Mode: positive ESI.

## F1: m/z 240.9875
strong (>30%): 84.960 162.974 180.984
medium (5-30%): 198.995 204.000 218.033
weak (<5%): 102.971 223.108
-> Likely inorganic or metal-containing ion. Retention time: 1.0 min.

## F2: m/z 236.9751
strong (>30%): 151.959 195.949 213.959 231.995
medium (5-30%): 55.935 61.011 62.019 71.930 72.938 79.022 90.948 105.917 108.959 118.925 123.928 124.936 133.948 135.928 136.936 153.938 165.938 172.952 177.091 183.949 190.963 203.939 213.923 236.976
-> Likely inorganic or metal-containing ion. Retention time: 1.0 min.

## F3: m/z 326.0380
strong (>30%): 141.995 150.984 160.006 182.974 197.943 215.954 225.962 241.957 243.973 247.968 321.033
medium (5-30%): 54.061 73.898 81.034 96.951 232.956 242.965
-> Likely inorganic or metal-containing ion. Retention time: 1.2 min.

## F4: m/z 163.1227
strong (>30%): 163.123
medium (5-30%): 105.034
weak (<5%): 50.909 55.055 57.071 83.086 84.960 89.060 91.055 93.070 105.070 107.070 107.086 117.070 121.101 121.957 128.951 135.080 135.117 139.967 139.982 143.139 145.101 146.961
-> Best ion formula, uncertain: C10H15N2+. The call may need more than this one scan. Retention time: 1.3 min.

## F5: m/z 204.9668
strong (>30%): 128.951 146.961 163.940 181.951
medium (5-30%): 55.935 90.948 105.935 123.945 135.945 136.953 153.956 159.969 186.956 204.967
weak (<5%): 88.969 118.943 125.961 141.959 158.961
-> Likely inorganic or metal-containing ion. Retention time: 1.6 min.

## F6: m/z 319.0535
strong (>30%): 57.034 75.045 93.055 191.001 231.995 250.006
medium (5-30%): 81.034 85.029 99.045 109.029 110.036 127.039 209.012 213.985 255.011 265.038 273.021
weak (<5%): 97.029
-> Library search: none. No formula scored well. Fragments with one fitting formula: 127.039 C6H7O3+, 109.029 C6H5O2+, 99.045 C5H7O2+, 93.055 C3H9O3+, 85.029 C4H5O2+, 81.034 C5H5O+. Retention time: 1.9 min.

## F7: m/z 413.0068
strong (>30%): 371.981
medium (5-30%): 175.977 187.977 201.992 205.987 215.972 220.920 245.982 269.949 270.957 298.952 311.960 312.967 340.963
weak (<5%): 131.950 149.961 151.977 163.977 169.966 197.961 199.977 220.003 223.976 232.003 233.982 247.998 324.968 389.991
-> Likely inorganic or metal-containing ion. Retention time: 1.9 min.

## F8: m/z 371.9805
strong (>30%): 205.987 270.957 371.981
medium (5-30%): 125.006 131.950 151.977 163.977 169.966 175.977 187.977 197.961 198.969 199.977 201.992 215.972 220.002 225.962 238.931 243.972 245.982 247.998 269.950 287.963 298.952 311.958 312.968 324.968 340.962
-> Likely inorganic or metal-containing ion. Retention time: 1.9 min.

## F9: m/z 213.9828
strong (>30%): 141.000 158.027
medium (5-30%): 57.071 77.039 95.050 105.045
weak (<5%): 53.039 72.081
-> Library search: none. No formula scored well. Retention time: 2.0 min.

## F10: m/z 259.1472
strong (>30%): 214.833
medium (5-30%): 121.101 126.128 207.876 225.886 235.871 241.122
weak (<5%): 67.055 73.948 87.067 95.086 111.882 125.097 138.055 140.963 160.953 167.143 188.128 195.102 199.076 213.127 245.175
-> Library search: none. No formula scored well. Fragments with one fitting formula: 126.128 C8H16N+, 121.101 C9H13+. Retention time: 2.1 min.

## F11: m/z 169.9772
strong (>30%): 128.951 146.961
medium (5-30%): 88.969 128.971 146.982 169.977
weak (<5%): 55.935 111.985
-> Likely inorganic or metal-containing ion. Retention time: 2.3 min.

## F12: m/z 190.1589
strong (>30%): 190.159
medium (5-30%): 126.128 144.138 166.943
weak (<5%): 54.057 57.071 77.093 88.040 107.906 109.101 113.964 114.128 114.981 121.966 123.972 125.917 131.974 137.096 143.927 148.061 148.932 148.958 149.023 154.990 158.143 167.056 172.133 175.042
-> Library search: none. No formula scored well. Fragments with one fitting formula: 109.101 C8H13+. Retention time: 2.7 min.

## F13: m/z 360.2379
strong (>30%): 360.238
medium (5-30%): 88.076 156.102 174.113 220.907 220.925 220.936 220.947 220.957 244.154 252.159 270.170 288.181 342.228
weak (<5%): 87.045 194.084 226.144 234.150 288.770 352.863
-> Best ion formula, uncertain: C18H34NO6+. Retention time: 2.7 min.
Peaks: 87.045 = C4H7O2+; 88.076 = C4H10NO+; 156.102 = C8H14NO2+; 174.113 = C8H16NO3+ (loss of C10H18O3); 226.144 = C12H20NO3+ (loss of C6H14O3); 244.154 = C12H22NO4+ (loss of C6H12O2); 270.170 = C14H24NO4+ (loss of C4H10O2); 288.181 = C14H26NO5+ (loss of C4H8O); 342.228 = C18H32NO5+ (loss of H2O); 360.238 = precursor

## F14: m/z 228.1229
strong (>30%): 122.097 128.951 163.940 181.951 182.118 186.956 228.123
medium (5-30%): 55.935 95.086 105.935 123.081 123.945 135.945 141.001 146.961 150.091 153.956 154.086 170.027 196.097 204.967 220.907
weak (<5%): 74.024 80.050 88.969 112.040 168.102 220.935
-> Ion C11H18NO4+, likely [M+H]+ of C11H17NO4; structure open. Retention time: 2.7 min.

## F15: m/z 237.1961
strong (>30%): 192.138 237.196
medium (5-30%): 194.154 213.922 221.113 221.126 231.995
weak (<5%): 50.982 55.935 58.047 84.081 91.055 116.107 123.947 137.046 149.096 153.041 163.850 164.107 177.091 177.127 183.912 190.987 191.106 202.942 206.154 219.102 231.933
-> Best ion formula, uncertain: C14H25N2O+. The call may need more than this one scan. Retention time: 2.7 min.
Peaks: 84.081 = C5H10N+ (loss of C9H15NO); 116.107 = C6H14NO+ (loss of C8H11N); 149.096 = C10H13O+ (loss of C4H12N2); 164.107 = C10H14NO+ (loss of C4H11N); 177.127 = C12H17O+ (loss of C2H8N2); 192.138 = C12H18NO+ (loss of C2H7N); 194.154 = C12H20NO+ (loss of C2H5N); 206.154 = C13H20NO+ (loss of CH5N); 237.196 = precursor

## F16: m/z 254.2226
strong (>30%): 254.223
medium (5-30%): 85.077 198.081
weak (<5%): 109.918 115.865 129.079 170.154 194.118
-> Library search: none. No formula scored well. Fragments with one fitting formula: 170.154 C10H20NO+, 85.077 C4H9N2+. Retention time: 2.8 min.

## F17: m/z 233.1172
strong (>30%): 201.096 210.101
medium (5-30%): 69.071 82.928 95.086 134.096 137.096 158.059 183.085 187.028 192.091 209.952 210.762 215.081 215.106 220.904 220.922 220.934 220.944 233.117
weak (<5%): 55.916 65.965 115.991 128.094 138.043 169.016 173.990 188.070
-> Best ion formula, uncertain: C14H17O3+. May be an in-source fragment. Some main peaks are unassigned, so the spectrum may be mixed. Retention time: 2.9 min.

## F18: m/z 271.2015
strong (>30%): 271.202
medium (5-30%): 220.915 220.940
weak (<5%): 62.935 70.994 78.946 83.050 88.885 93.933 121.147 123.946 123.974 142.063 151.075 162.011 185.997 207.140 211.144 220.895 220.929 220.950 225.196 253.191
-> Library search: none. No formula scored well. Neutral losses: H2O to 253.191, CH2O2 to 225.196. Fragments with one fitting formula: 83.050 C5H7O+. Retention time: 2.9 min.

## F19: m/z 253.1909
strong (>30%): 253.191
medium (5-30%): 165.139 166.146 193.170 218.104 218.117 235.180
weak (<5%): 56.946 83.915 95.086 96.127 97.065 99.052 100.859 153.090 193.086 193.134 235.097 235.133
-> Composition C14H25N2O2+; not identified further. This ion alone may not settle the call. Retention time: 2.9 min.

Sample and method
Source given for the study: environmental samples
Study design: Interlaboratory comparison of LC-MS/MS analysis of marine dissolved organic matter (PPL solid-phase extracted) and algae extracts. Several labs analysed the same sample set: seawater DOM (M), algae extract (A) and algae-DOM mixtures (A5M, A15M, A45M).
Material: algae extract
Method: laboratory 8
Extract: PPL solid-phase extraction
Project: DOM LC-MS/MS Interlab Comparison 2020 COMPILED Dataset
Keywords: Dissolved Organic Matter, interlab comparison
